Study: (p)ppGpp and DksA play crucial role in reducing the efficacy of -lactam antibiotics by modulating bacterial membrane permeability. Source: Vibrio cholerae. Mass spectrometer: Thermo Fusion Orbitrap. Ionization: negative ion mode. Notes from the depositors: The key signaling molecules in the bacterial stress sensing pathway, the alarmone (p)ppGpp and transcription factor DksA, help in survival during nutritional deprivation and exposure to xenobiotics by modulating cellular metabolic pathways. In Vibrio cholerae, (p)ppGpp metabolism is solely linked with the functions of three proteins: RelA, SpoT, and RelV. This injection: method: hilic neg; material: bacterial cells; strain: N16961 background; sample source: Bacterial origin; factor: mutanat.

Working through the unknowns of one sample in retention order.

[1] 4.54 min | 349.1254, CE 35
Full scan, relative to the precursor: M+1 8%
strong (>30%): 128.035 [C5H6NO3-]
weak (<5%): 332.849 133.139 63.079
Call: Tentative composition C13H21N2O9-. Confidence 0.80.

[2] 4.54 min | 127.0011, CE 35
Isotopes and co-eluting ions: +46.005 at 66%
strong (>30%): 59.014 [C2H3O2- loss of CHNaO2]
medium (5-30%): 79.397 87.826 57.616 52.840 59.382 55.999 57.384
Call: Tentative composition C3H4NaO4-. This ion alone may not settle the call. Confidence 0.86.

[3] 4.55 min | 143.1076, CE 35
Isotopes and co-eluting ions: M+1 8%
strong (>30%): 59.014 [C2H3O2- loss of C6H12] 143.107 [C8H15O2- (precursor)]
weak (<5%): 71.884 54.945 124.832 53.043 139.136
Call: Likely formula C8H16O2 ([M-H]-, ion C8H15O2-). Confidence 0.84.
Structure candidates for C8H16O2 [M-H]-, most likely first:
- Hexyl acetate, CCCCCCOC(C)=O: 19%
- not listed: 81%

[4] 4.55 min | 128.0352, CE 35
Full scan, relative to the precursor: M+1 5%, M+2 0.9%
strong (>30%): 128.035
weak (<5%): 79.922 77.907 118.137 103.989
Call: Tentative composition C5H6NO3-. May be an in-source fragment.

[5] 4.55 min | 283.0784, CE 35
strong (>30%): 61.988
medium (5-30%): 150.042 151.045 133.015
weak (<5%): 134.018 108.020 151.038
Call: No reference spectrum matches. Candidate ion formulas, none certain: C8H15N2O9- (score 0.63, explains 43%). The spectrum may be mixed.

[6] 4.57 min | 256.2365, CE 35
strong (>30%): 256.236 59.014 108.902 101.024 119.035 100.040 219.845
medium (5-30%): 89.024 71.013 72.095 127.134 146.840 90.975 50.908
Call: Ion formula C16H31O2-; adduct and structure open. The selected precursor is its M+1 isotope peak. The spectrum may be mixed.

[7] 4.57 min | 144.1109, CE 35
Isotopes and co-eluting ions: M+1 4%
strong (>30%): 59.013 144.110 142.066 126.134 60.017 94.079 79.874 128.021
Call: Ion formula C8H15O2-; adduct and structure open. The selected precursor is its M+1 isotope peak.

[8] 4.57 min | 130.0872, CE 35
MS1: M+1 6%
strong (>30%): 130.087 [C6H12NO2- (precursor)]
weak (<5%): 84.081 [C5H10N- loss of CH2O2] 113.060 [C6H9O2- loss of NH3]
Call: Ion formula C6H12NO2-; adduct and structure open. Confidence 0.99.
